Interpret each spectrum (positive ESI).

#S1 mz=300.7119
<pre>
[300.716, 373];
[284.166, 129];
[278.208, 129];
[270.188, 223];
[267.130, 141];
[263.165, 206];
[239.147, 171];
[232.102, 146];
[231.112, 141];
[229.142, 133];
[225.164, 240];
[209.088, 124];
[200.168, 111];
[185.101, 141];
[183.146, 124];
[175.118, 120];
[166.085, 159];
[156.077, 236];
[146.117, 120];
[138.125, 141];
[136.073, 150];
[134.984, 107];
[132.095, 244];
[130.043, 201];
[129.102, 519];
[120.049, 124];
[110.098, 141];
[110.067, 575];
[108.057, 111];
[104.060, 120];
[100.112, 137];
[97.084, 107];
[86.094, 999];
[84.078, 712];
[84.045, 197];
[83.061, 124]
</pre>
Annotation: Small ions: 100.112 C6H14N+, 84.045 C4H6NO+. Commonly read as 84.045 (glutamate or glutamine fragment), though other structures fit. No confident formula. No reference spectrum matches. It comes off at 40 s.

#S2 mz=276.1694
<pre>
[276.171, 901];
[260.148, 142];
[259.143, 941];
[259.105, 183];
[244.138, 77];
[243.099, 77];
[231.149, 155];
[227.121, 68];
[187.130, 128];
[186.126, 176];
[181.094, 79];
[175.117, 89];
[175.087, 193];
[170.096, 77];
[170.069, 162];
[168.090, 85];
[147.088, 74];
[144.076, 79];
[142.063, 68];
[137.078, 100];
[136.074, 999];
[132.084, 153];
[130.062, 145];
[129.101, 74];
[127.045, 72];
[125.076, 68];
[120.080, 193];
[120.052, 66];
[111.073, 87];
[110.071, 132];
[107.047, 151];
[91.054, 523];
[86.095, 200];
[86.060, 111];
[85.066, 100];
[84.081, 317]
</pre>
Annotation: Best ion formula, uncertain: C15H22N3O2+. (p = 0.57). It comes off at 50 s.
Peak formulas, by exact mass: 276.171 precursor; 259.143 C15H19N2O2+ loss of NH3; 231.149 C14H19N2O+ loss of CH3NO; 186.126 C13H16N+ loss of C2H6N2O2; 175.087 C10H11N2O+; 170.096 C12H12N+; 144.076 C5H10N3O2+; 136.074 C8H10NO+; 129.101 C6H13N2O+; 110.071 C5H8N3+; 107.047 C5H5N3+•; 91.054 C7H7+; 86.095 C5H12N+; 86.060 C4H8NO+; 84.081 C5H10N+

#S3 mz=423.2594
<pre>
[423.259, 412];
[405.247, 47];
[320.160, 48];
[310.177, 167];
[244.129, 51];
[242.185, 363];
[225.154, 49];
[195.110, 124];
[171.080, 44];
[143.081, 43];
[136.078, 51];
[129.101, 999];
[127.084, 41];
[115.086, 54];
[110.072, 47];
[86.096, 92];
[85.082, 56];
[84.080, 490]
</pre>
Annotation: Ion C21H35N4O5+, likely [M+H]+ of C21H34N4O5; structure open. (p = 0.82). It comes off at 52 s.
Peak formulas, by exact mass: 423.259 precursor; 405.247 C21H33N4O4+ loss of H2O; 320.160 C16H22N3O4+; 244.129 C10H18N3O4+; 242.185 C12H24N3O2+; 225.154 C7H21N4O4+; 171.080 C12H11O+; 143.081 C6H11N2O2+; 129.101 C6H13N2O+; 115.086 C5H11N2O+; 86.096 C5H12N+; 84.080 C5H10N+
Chance of each structure for C21H34N4O5 [M+H]+: 0.15 Leu-Lys-Tyr, CC(C)CC(N)C(=O)NC(CCCCN)C(=O)NC(Cc1ccc(O)cc1)C(=O)O; 0.11 Lys-Leu-Tyr, CC(C)CC(NC(=O)C(N)CCCCN)C(=O)NC(Cc1ccc(O)cc1)C(=O)O; 0.08 Lys-Ile-Tyr, CCC(C)C(NC(=O)C(N)CCCCN)C(=O)NC(Cc1ccc(O)cc1)C(=O)O; 0.07 Ile-Lys-Tyr, CCC(C)C(N)C(=O)NC(CCCCN)C(=O)NC(Cc1ccc(O)cc1)C(=O)O; 0.59 something else

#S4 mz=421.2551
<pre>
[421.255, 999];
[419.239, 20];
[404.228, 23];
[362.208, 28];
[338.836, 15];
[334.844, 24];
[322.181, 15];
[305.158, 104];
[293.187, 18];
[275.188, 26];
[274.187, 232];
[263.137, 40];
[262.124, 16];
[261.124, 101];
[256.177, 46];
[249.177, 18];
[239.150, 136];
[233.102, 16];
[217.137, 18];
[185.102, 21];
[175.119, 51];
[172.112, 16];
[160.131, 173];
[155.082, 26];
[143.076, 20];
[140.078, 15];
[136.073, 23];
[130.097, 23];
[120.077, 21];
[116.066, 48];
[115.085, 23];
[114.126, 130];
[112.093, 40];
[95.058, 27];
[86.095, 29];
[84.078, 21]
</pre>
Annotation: Small ions: 172.112 C12H14N+. No confident formula. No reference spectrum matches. It comes off at 87 s.

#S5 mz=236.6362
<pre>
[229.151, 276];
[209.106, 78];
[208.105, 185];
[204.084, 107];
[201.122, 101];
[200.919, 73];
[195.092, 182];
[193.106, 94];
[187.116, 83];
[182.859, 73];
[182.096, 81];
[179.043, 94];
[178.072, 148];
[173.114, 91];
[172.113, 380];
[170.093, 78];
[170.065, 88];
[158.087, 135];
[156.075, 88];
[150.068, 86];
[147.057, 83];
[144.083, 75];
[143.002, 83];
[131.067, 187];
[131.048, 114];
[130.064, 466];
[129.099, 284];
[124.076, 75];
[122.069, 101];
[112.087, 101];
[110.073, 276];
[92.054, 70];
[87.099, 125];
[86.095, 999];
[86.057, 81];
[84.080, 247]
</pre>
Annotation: No confident formula. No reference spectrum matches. It comes off at 112 s.

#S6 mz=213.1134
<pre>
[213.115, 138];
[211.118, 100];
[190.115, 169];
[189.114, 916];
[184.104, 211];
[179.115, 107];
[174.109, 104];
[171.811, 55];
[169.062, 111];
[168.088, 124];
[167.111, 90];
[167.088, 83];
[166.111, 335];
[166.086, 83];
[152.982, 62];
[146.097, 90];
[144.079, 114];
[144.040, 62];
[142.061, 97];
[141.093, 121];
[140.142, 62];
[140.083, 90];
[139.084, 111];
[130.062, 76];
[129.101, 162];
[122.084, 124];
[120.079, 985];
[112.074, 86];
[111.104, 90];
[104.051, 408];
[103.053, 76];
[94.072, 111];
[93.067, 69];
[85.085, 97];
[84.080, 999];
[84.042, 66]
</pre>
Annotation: Best ion formula, uncertain: C12H13N4+. It comes off at 112 s.

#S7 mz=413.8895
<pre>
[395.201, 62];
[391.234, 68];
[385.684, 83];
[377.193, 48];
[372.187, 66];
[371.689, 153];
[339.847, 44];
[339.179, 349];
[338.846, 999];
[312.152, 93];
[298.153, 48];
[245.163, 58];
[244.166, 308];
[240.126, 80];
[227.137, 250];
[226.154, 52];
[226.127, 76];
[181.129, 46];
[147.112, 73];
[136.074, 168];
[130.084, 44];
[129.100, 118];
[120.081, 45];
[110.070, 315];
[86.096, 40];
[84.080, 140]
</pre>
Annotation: Small ions: 147.112 C6H15N2O2+, 84.080 C5H10N+. No confident formula. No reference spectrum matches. It comes off at 118 s.

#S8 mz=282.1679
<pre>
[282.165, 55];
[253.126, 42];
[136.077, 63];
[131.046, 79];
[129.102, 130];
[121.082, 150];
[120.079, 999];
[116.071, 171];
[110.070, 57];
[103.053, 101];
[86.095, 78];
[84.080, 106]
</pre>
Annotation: Small ions: 116.071 C5H10NO2+, 86.095 C5H12N+, 84.080 C5H10N+. No confident formula. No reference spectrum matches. It comes off at 125 s.

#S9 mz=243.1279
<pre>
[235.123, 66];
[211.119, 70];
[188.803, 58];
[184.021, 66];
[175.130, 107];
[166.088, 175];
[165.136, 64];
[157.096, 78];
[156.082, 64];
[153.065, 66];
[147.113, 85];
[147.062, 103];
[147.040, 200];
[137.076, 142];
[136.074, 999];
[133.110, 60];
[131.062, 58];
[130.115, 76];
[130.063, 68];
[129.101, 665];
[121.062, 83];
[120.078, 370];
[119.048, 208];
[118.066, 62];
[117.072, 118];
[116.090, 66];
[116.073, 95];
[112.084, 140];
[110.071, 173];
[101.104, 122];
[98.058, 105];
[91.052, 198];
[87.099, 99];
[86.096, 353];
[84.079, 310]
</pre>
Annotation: Small ions: 86.096 C5H12N+. Commonly read as 86.096 (leucine or isoleucine immonium), though other structures fit. No confident formula. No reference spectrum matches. It comes off at 133 s.

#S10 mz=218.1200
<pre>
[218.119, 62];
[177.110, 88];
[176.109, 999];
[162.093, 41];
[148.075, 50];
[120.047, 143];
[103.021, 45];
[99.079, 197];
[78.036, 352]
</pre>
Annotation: Losses from the precursor: C2H2O to 176.109. Formula candidates: C10H20NO2S+ 0.86. If right, neutral C10H19NO2S, [M+H]+. Assuming C10H20NO2S+: fragment formulas: 176.109 C8H18NOS+, 162.093 C7H16NOS+, 120.047 C4H10NOS+, 103.021 C4H7OS+, 99.079 C6H11O+, 78.036 C2H8NS+. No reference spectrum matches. It comes off at 183 s.

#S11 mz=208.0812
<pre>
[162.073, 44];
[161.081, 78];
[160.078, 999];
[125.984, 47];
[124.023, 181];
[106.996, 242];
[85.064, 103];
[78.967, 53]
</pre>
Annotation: Best ion formula, uncertain: C8H18NOS2+. The call may need more than this one scan. (p = 0.78). It comes off at 184 s.
Peak formulas, by exact mass: 160.078 C7H14NOS+ loss of CH4S; 124.023 C3H10NS2+ loss of C5H8O; 85.064 C5H9O+; 78.967 CH3S2+

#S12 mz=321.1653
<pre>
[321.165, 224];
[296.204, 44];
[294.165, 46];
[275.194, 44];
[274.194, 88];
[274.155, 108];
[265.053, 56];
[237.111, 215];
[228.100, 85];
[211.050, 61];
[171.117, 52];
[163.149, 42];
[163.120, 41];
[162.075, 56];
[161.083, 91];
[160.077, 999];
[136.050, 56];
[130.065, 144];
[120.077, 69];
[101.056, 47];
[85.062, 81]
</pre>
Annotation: Small ions: 171.117 C13H15+, 130.065 C9H8N+. No confident formula. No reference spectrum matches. It comes off at 192 s.

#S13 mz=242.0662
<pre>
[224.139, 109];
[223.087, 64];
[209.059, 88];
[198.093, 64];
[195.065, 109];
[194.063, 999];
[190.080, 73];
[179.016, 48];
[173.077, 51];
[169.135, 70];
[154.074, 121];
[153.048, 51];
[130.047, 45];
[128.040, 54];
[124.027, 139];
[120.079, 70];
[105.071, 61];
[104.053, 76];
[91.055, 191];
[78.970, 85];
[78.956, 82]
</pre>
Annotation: Losses from the precursor: CH4S to 194.063. No confident formula. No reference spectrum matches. It comes off at 193 s.

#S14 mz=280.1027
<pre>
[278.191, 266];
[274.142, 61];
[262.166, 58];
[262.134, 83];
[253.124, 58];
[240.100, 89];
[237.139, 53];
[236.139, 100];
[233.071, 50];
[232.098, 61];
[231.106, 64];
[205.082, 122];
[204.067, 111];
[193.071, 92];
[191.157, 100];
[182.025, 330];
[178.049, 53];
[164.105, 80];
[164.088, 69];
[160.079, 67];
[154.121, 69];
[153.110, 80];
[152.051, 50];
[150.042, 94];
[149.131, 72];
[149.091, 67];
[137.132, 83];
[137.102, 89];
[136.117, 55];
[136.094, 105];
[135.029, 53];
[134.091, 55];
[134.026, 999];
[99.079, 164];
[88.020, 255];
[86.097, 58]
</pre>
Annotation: Small ions: 149.091 C5H13N2O3+, 86.097 C5H12N+. No confident formula. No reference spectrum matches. It comes off at 195 s.

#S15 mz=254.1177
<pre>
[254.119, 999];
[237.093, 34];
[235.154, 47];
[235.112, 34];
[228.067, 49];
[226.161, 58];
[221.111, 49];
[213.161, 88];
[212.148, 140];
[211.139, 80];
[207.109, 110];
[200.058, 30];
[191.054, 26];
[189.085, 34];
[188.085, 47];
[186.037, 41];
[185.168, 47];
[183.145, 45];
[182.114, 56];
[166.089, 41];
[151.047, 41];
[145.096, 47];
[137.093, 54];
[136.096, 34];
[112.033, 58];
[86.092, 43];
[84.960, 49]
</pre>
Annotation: Small ions: 145.096 C6H13N2O2+, 136.096 C5H14NO3+. No confident formula. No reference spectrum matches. It comes off at 198 s.

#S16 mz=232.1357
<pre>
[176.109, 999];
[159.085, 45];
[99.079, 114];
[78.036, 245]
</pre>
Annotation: Formula candidates: C11H22NO2S+ 0.74. If right, neutral C11H21NO2S, [M+H]+. Assuming C11H22NO2S+: main product ions: 176.109 C8H18NOS+, 99.079 C6H11O+, 78.036 C2H8NS+. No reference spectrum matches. It comes off at 199 s.

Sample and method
Species named by the depositors: Homo sapiens
Instrument: maXis
Study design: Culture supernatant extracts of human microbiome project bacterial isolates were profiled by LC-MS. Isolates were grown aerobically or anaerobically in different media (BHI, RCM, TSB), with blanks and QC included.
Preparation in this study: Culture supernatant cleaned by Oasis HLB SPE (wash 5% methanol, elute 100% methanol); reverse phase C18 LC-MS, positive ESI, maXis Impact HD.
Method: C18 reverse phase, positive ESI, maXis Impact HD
Extract: SPE, 100% methanol elution
Setting: anaerobic
Medium: brain heart infusion broth
Material: culture supernatant
Strain: Megasphaera sp. DNF00912
Title: HMP cultures full set
Accession: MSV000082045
